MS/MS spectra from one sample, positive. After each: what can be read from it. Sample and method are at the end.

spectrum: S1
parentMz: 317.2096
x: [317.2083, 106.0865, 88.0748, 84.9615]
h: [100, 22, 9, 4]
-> Composition C18H30NaO3+; not identified further. Another ion of the same compound would help confirm this. It comes off at 586 s.

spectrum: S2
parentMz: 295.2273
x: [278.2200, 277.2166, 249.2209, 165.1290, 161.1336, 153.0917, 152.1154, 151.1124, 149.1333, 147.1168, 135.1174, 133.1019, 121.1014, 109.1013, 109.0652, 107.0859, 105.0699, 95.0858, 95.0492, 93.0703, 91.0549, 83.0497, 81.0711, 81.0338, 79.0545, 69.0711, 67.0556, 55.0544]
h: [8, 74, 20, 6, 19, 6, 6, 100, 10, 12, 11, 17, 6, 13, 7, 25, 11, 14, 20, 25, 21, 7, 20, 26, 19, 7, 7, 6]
ann: [null, "C18H29O2+ (H2O lost)", null, "C11H17O+", "C12H17+", "C9H13O2+", null, "C10H15O+", "C11H17+", "C11H15+", "C10H15+", "C10H13+", "C9H13+", "C8H13+", "C7H9O+", "C8H11+", "C8H9+", "C7H11+", "C6H7O+", "C7H9+", "C7H7+", "C5H7O+", "C6H9+", "C5H5O+", "C6H7+", "C5H9+", null, "C4H7+"]
-> Likely the lipid FA 18:3;O (C18H30O3, [M+H]+). It comes off at 593 s.

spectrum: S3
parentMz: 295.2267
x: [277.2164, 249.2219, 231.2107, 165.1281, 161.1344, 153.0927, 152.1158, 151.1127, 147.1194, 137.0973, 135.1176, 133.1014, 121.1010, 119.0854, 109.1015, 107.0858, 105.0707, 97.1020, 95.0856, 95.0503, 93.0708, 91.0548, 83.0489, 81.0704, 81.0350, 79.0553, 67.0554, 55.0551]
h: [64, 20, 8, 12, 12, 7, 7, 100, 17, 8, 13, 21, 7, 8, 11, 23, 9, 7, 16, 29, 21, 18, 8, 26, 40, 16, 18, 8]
ann: ["C18H29O2+ (H2O lost)", "C17H29O+ (CH2O2 lost)", "C17H27+ (CH2O2 + H2O lost)", "C11H17O+", null, null, null, "C10H15O+", null, "C9H13O+", "C10H15+", "C10H13+", "C9H13+", "C9H11+", "C8H13+", "C8H11+", "C8H9+", "C7H13+", "C7H11+", "C6H7O+", "C7H9+", "C7H7+", "C5H7O+", "C6H9+", null, "C6H7+", "C5H7+", "C4H7+"]
-> Likely the lipid FA 18:3;O (C18H30O3, [M+H]+). It comes off at 587 s.

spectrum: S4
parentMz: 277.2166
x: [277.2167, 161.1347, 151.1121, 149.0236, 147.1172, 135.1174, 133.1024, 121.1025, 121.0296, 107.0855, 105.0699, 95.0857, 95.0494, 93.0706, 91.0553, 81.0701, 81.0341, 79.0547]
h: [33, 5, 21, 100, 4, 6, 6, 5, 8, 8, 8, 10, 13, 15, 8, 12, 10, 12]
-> Composition C18H29O2+; not identified further. It comes off at 592 s.

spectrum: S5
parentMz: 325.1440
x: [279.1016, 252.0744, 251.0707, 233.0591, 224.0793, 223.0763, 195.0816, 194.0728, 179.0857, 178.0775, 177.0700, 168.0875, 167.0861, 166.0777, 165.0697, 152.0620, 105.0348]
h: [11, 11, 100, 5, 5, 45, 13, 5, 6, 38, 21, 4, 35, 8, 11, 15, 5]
ann: ["C18H15O3+ (C2H6O lost)", null, "C16H11O3+ (C4H10O lost)", null, null, "C15H11O2+", "C14H11O+", null, "C14H11+", "C14H10+•", "C14H9+", null, "C13H11+", null, "C13H9+", "C12H8+•", "C7H5O+"]
-> Likely formula C20H20O4 ([M+H]+, ion C20H21O4+). It comes off at 566 s.

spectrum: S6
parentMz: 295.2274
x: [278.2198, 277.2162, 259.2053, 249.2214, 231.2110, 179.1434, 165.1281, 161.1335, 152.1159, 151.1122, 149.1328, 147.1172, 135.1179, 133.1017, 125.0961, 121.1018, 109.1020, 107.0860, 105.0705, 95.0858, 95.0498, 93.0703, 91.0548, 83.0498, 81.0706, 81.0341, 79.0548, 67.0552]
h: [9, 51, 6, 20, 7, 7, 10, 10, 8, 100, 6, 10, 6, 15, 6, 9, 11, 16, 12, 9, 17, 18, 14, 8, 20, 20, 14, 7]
ann: [null, "C18H29O2+ (H2O lost)", null, "C17H29O+ (CH2O2 lost)", "C17H27+ (CH2O2 + H2O lost)", "C12H19O+", "C11H17O+", "C12H17+", null, "C10H15O+", "C11H17+", "C11H15+", "C10H15+", "C10H13+", "C8H13O+", "C9H13+", "C8H13+", "C8H11+", "C8H9+", "C7H11+", "C6H7O+", "C7H9+", "C7H7+", "C5H7O+", "C6H9+", "C5H5O+", "C6H7+", "C5H7+"]
-> Likely formula C18H30O3 ([M+H]+, ion C18H31O3+). It comes off at 586 s.

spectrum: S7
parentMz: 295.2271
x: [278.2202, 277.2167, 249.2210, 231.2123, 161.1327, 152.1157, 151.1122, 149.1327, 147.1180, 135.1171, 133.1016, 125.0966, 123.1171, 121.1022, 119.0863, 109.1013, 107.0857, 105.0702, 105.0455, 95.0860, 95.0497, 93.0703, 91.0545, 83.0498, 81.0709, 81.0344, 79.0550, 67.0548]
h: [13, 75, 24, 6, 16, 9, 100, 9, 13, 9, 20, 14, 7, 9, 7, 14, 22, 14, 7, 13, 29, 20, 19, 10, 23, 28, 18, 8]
ann: [null, "C18H29O2+ (H2O lost)", null, "C17H27+ (CH2O2 + H2O lost)", "C12H17+", null, "C10H15O+", "C11H17+", "C11H15+", "C10H15+", "C10H13+", "C8H13O+", "C9H15+", "C9H13+", "C9H11+", "C8H13+", "C8H11+", "C8H9+", null, "C7H11+", "C6H7O+", "C7H9+", "C7H7+", "C5H7O+", "C6H9+", "C5H5O+", "C6H7+", "C5H7+"]
-> Likely the lipid FA 18:3;O (C18H30O3, [M+H]+). It comes off at 599 s.

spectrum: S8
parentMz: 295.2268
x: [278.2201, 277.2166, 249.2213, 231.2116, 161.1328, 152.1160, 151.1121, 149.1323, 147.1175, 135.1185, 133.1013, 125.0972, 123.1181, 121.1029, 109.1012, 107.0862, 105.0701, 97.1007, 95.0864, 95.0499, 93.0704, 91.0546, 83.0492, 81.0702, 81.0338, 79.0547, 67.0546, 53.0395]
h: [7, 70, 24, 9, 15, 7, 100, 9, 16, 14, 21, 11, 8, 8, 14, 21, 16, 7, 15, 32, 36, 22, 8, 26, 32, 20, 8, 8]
ann: [null, "C18H29O2+ (H2O lost)", "C17H29O+ (CH2O2 lost)", "C17H27+ (CH2O2 + H2O lost)", "C12H17+", null, "C10H15O+", "C11H17+", "C11H15+", null, "C10H13+", "C8H13O+", "C9H15+", null, "C8H13+", "C8H11+", "C8H9+", "C7H13+", "C7H11+", "C6H7O+", "C7H9+", "C7H7+", "C5H7O+", "C6H9+", "C5H5O+", "C6H7+", "C5H7+", "C4H5+"]
-> Likely the lipid FA 18:3;O (C18H30O3, [M+H]+). It comes off at 598 s.

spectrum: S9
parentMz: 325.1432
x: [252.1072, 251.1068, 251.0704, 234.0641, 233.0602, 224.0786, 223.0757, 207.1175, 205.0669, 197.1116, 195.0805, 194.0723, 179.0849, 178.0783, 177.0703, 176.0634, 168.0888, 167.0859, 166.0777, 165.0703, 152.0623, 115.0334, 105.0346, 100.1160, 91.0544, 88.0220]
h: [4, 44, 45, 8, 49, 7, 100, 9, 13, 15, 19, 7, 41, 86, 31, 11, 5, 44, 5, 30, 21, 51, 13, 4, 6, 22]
ann: [null, "C17H15O2+ (C3H6O2 lost)", "C16H11O3+ (C4H10O lost)", null, null, null, "C15H11O2+", "C16H15+", null, null, "C14H11O+", null, null, "C14H10+•", "C14H9+", "C14H8+•", null, "C13H11+", null, "C13H9+", "C12H8+•", null, "C7H5O+", null, "C7H7+", null]
-> [M+H]+ of C20H20O4; best candidate, uncertain: diethyl (E)-2,3-diphenylbut-2-enedioate, CCOC(=O)C(=C(C(=O)OCC)c1ccccc1)c1ccccc1. It comes off at 570 s.
Candidates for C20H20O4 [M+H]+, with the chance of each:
diethyl (E)-2,3-diphenylbut-2-enedioate, CCOC(=O)C(=C(C(=O)OCC)c1ccccc1)c1ccccc1 57%
none of these 43%

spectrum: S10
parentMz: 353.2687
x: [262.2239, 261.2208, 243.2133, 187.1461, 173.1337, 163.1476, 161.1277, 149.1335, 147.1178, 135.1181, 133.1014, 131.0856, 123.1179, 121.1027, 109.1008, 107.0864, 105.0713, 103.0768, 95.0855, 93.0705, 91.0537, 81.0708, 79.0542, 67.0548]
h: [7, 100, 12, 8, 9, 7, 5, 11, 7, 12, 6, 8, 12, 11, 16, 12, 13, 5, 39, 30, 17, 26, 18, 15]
ann: [null, null, null, null, "C13H17+", null, null, "C11H17+", "C11H15+", "C10H15+", "C10H13+", "C10H11+", "C9H15+", "C9H13+", "C8H13+", "C8H11+", "C8H9+", null, "C7H11+", "C7H9+", "C7H7+", "C6H9+", "C6H7+", "C5H7+"]
-> Composition C21H37O4+; not identified further. It comes off at 571 s.

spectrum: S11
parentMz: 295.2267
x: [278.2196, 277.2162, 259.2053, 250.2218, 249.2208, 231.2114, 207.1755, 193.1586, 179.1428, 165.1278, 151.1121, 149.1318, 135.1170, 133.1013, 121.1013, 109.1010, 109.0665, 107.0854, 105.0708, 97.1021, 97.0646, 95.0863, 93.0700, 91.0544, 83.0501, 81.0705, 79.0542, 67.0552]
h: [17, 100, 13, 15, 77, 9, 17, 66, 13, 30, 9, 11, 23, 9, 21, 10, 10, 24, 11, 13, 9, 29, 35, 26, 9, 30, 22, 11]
ann: [null, "C18H29O2+ (H2O lost)", null, null, null, "C17H27+ (CH2O2 + H2O lost)", "C14H23O+ (C4H8O2 lost)", "C13H21O+", null, "C11H17O+", "C10H15O+", null, "C10H15+", "C10H13+", "C9H13+", "C8H13+", null, "C8H11+", "C8H9+", "C7H13+", "C6H9O+", "C7H11+", "C7H9+", "C7H7+", "C5H7O+", "C6H9+", "C6H7+", "C5H7+"]
-> Likely formula C18H30O3 ([M+H]+, ion C18H31O3+). It comes off at 579 s.

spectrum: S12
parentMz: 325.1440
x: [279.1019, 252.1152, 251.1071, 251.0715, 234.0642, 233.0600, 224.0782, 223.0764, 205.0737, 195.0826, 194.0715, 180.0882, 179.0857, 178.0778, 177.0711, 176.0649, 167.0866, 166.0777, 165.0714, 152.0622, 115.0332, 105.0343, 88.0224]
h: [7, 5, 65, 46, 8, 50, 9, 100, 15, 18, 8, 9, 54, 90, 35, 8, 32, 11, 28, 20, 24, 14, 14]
ann: ["C18H15O3+ (C2H6O lost)", null, "C17H15O2+ (C3H6O2 lost)", "C16H11O3+ (C4H10O lost)", null, null, null, "C15H11O2+", null, null, null, null, "C14H11+", "C14H10+•", "C14H9+", null, "C13H11+", null, "C13H9+", "C12H8+•", null, "C7H5O+", null]
-> [M+H]+ of C20H20O4; best candidate, uncertain: diethyl (E)-2,3-diphenylbut-2-enedioate, CCOC(=O)C(=C(C(=O)OCC)c1ccccc1)c1ccccc1. It comes off at 569 s.
Candidates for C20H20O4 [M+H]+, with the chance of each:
diethyl (E)-2,3-diphenylbut-2-enedioate, CCOC(=O)C(=C(C(=O)OCC)c1ccccc1)c1ccccc1 57%
none of these 43%

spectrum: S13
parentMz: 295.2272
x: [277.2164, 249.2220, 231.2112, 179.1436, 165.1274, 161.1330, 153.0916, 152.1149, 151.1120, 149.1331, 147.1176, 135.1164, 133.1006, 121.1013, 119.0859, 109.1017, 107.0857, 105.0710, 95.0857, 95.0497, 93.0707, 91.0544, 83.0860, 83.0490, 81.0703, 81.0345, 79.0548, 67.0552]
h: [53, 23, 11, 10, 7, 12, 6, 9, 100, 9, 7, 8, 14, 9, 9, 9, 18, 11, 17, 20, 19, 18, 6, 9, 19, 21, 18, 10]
ann: ["C18H29O2+ (H2O lost)", "C17H29O+ (CH2O2 lost)", "C17H27+ (CH2O2 + H2O lost)", "C12H19O+", "C11H17O+", "C12H17+", "C9H13O2+", null, "C10H15O+", "C11H17+", "C11H15+", "C10H15+", null, "C9H13+", "C9H11+", "C8H13+", "C8H11+", "C8H9+", "C7H11+", "C6H7O+", "C7H9+", "C7H7+", "C6H11+", "C5H7O+", "C6H9+", "C5H5O+", "C6H7+", "C5H7+"]
-> Likely the lipid FA 18:3;O (C18H30O3, [M+H]+). It comes off at 587 s.

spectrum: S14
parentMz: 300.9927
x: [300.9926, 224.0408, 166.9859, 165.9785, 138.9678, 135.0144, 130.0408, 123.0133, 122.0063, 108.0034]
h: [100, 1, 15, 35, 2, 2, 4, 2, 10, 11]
ann: ["precursor", null, "C7H5NS2+•", "C7H4NS2+", null, null, null, null, "C6H4NS+", "C6H4S+•"]
-> Likely formula C14H8N2S3 ([M+H]+, ion C14H9N2S3+). It comes off at 594 s.
Candidates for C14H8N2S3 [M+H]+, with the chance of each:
2-(1,3-benzothiazol-2-ylsulfanyl)-1,3-benzothiazole, c1ccc2sc(Sc3nc4ccccc4s3)nc2c1 34%
1-isothiocyanato-4-(4-isothiocyanatophenyl)sulfanylbenzene, S=C=Nc1ccc(Sc2ccc(N=C=S)cc2)cc1 6%
none of these 60%

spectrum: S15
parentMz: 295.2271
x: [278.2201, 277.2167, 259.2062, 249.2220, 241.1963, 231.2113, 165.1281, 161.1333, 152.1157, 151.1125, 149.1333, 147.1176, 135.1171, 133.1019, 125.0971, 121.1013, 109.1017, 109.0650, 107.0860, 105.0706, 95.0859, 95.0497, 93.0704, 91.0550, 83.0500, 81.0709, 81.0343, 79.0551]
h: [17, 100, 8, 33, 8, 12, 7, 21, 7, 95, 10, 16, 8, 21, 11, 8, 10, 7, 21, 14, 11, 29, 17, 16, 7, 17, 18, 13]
ann: [null, "C18H29O2+ (H2O lost)", "C18H27O+ (2 H2O lost)", "C17H29O+ (CH2O2 lost)", "C18H25+ (3 H2O lost)", "C17H27+ (CH2O2 + H2O lost)", "C11H17O+", "C12H17+", null, "C10H15O+", "C11H17+", "C11H15+", "C10H15+", "C10H13+", "C8H13O+", "C9H13+", "C8H13+", "C7H9O+", "C8H11+", "C8H9+", "C7H11+", "C6H7O+", "C7H9+", "C7H7+", "C5H7O+", "C6H9+", "C5H5O+", "C6H7+"]
-> Likely formula C18H30O3 ([M+H]+, ion C18H31O3+). It comes off at 591 s.

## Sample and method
Instrument: ESI-qQTOF Impact II
Extract: ethyl acetate crude extract
Medium: A1 medium
Method: positive mode LC-MS/MS
Run type: medium control
Title: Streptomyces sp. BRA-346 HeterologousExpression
